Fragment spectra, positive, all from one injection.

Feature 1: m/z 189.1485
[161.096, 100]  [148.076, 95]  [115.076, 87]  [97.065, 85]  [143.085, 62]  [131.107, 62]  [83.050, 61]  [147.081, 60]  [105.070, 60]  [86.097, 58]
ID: Fragments with one fitting formula: 131.107 C7H15O2+, 115.076 C6H11O2+. Eluted at 270 s.

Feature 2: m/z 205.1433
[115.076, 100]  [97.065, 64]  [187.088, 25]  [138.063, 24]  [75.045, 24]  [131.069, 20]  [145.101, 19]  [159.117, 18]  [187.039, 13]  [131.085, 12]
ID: Likely formula C10H20O4 ([M+H]+, ion C10H21O4+). Eluted at 272 s.
Peaks: 115.076 C6H11O2+ loss of C4H10O2 | 97.065 C6H9O+ loss of C4H12O3 | 75.045 C3H7O2+ loss of C7H14O2

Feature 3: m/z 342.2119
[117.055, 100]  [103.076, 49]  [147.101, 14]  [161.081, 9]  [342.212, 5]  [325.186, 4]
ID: [M+NH4]+ of C14H28O8; best candidate, uncertain: COCCOCCOCCOCCOCCOCC(=O)OC. Likely class: Carboxylic acids and derivatives. Eluted at 273 s.
Peaks: 342.212 C14H32NO8+ precursor | 325.186 C14H29O8+ loss of NH3 | 161.081 C7H13O4+ loss of C7H19NO4 | 147.101 C7H15O3+ loss of C7H17NO5 | 117.055 C5H9O3+ | 103.076 C5H11O2+
Ranked candidates for C14H28O8 [M+NH4]+: COCCOCCOCCOCCOCCOCC(=O)OC 0.62 | not listed 0.38

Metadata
Source given for the study: environmental samples
Mass spectrometer: Q Exactive
Preparation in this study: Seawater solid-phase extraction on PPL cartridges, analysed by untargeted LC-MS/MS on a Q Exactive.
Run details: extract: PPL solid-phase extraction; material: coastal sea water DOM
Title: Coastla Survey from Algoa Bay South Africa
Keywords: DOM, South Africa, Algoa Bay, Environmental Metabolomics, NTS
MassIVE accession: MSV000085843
